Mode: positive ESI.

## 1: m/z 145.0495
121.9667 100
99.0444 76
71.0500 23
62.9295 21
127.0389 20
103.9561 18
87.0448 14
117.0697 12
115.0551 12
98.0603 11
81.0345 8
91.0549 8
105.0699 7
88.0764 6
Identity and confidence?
Ion formula C6H9O4+; adduct and structure open.

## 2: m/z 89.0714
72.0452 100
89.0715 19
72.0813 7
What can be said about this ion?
C3H9N2O+; most likely C3H8N2O as [M+H]+. No structure assigned. (p = 0.85).
Chance of each structure for C3H8N2O [M+H]+: 0.07 1,1-Dimethylurea, CN(C)C(N)=O | 0.04 alaninamide, CC(N)C(N)=O | 0.03 beta-alaninamide, NCCC(N)=O | 0.86 not listed
Annotated peaks: 72.0452 C3H6NO+ (loss of NH3) | 89.0715 C3H9N2O+ precursor

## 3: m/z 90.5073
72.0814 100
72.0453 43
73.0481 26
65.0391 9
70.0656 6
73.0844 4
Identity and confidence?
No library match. No formula scored well.

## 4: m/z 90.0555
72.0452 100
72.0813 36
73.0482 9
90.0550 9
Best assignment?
C3H8NO2+; most likely C3H7NO2 as [M+H]+. No structure assigned. (p = 0.87).
Chance of each structure for C3H7NO2 [M+H]+: 0.23 Alanine, CC(N)C(=O)O | 0.04 1-amino-1-hydroxypropan-2-one, CC(=O)C(N)O | 0.73 not listed
Annotated peaks: 72.0452 C3H6NO+ (loss of H2O) | 90.0550 C3H8NO2+ precursor

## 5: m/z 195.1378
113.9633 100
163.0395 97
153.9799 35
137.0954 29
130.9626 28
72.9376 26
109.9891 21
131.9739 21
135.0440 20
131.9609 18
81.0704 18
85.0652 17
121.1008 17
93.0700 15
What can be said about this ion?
C12H19O2+; most likely C12H18O2 as [M+H]+. No structure assigned. Much of the strong signal is not assigned to this ion.

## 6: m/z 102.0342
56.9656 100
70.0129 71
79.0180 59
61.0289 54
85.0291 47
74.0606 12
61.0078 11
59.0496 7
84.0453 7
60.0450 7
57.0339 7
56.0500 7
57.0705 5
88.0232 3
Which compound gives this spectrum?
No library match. No formula scored well.

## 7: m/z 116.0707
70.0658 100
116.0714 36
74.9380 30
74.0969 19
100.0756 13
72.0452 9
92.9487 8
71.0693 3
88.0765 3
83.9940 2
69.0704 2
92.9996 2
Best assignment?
Likely Proline, O=C(O)C1CCCN1 (C5H9NO2, [M+H]+). (p = 0.78).
Chance of each structure for C5H9NO2 [M+H]+: 0.78 Proline, O=C(O)C1CCCN1 | 0.03 2-(prop-1-enylamino)acetic acid, CC=CNCC(=O)O | 0.19 not listed
Annotated peaks: 70.0658 C4H8N+ pyrrolinium (proline/pyrrolidine immonium) | 72.0452 C3H6NO+ (loss of C2H4O) | 116.0714 C5H10NO2+ precursor

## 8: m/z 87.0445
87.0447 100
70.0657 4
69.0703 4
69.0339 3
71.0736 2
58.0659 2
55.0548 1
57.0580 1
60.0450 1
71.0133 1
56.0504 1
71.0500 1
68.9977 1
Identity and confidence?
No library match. No formula scored well. Neutral losses: H2O to 69.0339. Low-mass fragments fit 71.0133 C3H3O2+, 69.0339 C4H5O+, 55.0548 C4H7+.

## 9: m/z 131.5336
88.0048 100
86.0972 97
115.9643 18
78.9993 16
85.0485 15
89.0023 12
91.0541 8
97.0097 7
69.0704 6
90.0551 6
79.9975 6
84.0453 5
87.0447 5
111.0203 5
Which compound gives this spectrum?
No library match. No formula scored well.

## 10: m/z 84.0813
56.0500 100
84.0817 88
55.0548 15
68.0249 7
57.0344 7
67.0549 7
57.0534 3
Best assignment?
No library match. No formula scored well. Neutral losses: C2H4 to 56.0500. Low-mass fragments fit 67.0549 C5H7+, 56.0500 C3H6N+, 55.0548 C4H7+.

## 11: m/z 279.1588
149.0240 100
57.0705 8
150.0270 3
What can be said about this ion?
Tentatively Dibutyl phthalate, CCCCOC(=O)c1ccccc1C(=O)OCCCC or a related isomer (C16H22O4, [M+H]+). (p = 0.55).
Chance of each structure for C16H22O4 [M+H]+: 0.55 Dibutyl phthalate, CCCCOC(=O)c1ccccc1C(=O)OCCCC | 0.11 Diisobutyl phthalate, CC(C)COC(=O)c1ccccc1C(=O)OCC(C)C | 0.34 not listed
Annotated peaks: 57.0705 C4H9+ | 149.0240 C8H5O3+ (loss of C8H18O)

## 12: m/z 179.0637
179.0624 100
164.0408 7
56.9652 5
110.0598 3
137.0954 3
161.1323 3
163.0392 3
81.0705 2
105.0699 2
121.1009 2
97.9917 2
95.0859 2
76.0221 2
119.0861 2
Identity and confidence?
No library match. No formula scored well. Low-mass fragments fit 119.0861 C9H11+, 105.0699 C8H9+.

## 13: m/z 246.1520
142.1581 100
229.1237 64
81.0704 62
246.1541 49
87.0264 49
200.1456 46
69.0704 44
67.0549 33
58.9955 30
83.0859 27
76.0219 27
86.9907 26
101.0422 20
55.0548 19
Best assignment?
Ion formula C12H24NO2S+; adduct and structure open. (p = 1.00).
Annotated peaks: 55.0548 C4H7+ (loss of C8H17NO2S) | 58.9955 C2H3S+ (loss of C10H21NO2) | 67.0549 C5H7+ (loss of C7H17NO2S) | 69.0704 C5H9+ (loss of C7H15NO2S) | 76.0219 C2H6NS+ (loss of C10H18O2) | 81.0704 C6H9+ (loss of C6H15NO2S) | 83.0859 C6H11+ (loss of C6H13NO2S) | 86.9907 C3H3OS+ (loss of C9H21NO) | 87.0264 C4H7S+ (loss of C8H17NO2) | 101.0422 C5H9S+ (loss of C7H15NO2) | 246.1541 C12H24NO2S+ precursor

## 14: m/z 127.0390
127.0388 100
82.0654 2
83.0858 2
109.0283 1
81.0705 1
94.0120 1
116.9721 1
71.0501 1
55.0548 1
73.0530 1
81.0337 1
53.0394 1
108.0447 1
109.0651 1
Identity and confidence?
Ion formula C6H7O3+; adduct and structure open.

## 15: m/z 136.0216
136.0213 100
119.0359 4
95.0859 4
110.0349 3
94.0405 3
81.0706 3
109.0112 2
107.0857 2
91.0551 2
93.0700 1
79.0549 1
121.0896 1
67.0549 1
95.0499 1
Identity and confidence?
Best ion formula, uncertain: C7H6NS+. The call may need more than this one scan.

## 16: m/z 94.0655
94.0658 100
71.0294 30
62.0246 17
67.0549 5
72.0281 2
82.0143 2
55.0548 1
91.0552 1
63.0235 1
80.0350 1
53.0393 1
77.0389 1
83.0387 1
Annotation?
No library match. No formula scored well. Neutral losses: HCN to 67.0549. Low-mass fragments fit 67.0549 C5H7+.

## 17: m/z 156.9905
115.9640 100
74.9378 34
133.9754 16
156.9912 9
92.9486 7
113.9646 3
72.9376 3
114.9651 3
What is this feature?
Reads as inorganic or metal-containing ion. (p = 0.80).

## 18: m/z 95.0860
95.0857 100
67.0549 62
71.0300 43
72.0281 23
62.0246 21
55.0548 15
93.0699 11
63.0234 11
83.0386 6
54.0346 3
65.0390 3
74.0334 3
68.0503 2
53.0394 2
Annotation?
Best ion formula, uncertain: C7H11+.

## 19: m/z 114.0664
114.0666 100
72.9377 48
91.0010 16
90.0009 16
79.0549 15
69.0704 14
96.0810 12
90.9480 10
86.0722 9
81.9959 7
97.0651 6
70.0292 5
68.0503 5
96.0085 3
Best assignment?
Best ion formula, uncertain: C4H8N3O+. A better scan would help confirm this.

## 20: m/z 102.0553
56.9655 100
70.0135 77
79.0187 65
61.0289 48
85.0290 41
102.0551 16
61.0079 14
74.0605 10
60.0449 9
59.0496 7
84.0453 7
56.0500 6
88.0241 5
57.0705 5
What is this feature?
Best ion formula, uncertain: C4H8NO2+. Much of the strong signal is not assigned to this ion.

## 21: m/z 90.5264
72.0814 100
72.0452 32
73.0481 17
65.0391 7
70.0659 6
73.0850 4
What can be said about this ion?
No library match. No formula scored well.

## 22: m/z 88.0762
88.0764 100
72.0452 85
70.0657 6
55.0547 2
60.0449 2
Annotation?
C4H10NO+; most likely C4H9NO as [M+H]+. No structure assigned. (p = 0.76).
Chance of each structure for C4H9NO [M+H]+: 0.34 Dimethylacetamide, CC(=O)N(C)C | 0.14 Butyramide, CCCC(N)=O | 0.11 Isobutyramide, CC(C)C(N)=O | 0.04 3-aminobut-3-en-1-ol, C=C(N)CCO | 0.04 3-iminobutan-1-ol, CC(=N)CCO | 0.33 not listed
Annotated peaks: 70.0657 C4H8N+ (loss of H2O) | 72.0452 C3H6NO+ (loss of CH4) | 88.0764 C4H10NO+ precursor

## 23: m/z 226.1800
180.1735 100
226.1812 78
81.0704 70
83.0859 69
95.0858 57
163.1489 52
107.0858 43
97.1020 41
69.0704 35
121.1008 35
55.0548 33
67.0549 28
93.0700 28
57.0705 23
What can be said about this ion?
Ion formula C13H24NO2+; adduct and structure open. (p = 1.00).
Chance of each structure: 0.09 13-amino-13-oxotridecanoic acid, NC(=O)CCCCCCCCCCCC(=O)O as [M+H-H2O]+ (in silico) | 0.03 azacyclotetradecane-2,14-dione, O=C1CCCCCCCCCCCC(=O)N1 as [M+H]+ | 0.03 12-(methylamino)-12-oxododecanoic acid, CNC(=O)CCCCCCCCCCC(=O)O as [M+H-H2O]+ | 0.85 not listed
Annotated peaks: 55.0548 C4H7+ (loss of C9H17NO2) | 57.0705 C4H9+ (loss of C9H15NO2) | 67.0549 C5H7+ (loss of C8H17NO2) | 69.0704 C5H9+ (loss of C8H15NO2) | 81.0704 C6H9+ (loss of C7H15NO2) | 83.0859 C6H11+ (loss of C7H13NO2) | 93.0700 C7H9+ (loss of C6H15NO2) | 95.0858 C7H11+ (loss of C6H13NO2) | 97.1020 C7H13+ (loss of C6H11NO2) | 107.0858 C8H11+ (loss of C5H13NO2) | 121.1008 C9H13+ (loss of C4H11NO2) | 163.1489 C12H19+ (loss of CH5NO2) | 226.1812 C13H24NO2+ precursor

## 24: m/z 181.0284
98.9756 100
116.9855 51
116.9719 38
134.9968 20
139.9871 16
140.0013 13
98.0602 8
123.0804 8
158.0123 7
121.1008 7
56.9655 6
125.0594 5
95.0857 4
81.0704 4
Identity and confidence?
Reads as inorganic or metal-containing ion. (p = 0.80).

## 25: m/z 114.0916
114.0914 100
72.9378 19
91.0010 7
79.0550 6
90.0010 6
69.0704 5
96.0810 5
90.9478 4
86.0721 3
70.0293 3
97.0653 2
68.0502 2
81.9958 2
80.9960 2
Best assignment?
Tentatively Caprolactam, OC1=NCCCCC1 (C6H11NO, [M+H]+).

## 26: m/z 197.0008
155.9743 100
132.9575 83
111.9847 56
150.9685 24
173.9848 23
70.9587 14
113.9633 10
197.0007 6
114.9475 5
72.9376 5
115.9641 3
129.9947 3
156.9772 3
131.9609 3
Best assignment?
Reads as inorganic or metal-containing ion. (p = 0.80).

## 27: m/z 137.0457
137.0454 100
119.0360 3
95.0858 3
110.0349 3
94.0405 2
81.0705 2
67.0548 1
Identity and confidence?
Tentatively Hypoxanthine, Oc1ncnc2nc[nH]c12 (C5H4N4O, [M+H]+). (p = 0.68).
Chance of each structure for C5H4N4O [M+H]+: 0.68 Hypoxanthine, Oc1ncnc2nc[nH]c12 | 0.07 Allopurinol, Oc1ncnc2n[nH]cc12 | 0.25 not listed
Annotated peaks: 94.0405 C4H4N3+ (loss of HNCO) | 110.0349 C4H4N3O+ (loss of HCN) | 119.0360 C5H3N4+ (loss of H2O) | 137.0454 C5H5N4O+ precursor

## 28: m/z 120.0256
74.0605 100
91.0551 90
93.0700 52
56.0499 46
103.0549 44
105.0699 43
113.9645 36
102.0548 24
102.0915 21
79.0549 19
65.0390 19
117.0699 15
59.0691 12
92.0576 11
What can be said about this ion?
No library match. No formula scored well.

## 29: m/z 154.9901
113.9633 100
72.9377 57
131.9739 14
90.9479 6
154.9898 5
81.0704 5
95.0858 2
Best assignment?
Reads as inorganic or metal-containing ion. (p = 0.80).

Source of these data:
Source given for the study: Rattus norvegicus
MS platform: Thermo Q Exactive HF-X Orbitrap
Preparation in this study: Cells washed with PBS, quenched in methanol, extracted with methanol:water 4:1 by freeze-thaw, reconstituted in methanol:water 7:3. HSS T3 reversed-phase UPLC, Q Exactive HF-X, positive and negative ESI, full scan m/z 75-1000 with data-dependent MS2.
Method: positive ion mode, reversed phase HSS T3
Sample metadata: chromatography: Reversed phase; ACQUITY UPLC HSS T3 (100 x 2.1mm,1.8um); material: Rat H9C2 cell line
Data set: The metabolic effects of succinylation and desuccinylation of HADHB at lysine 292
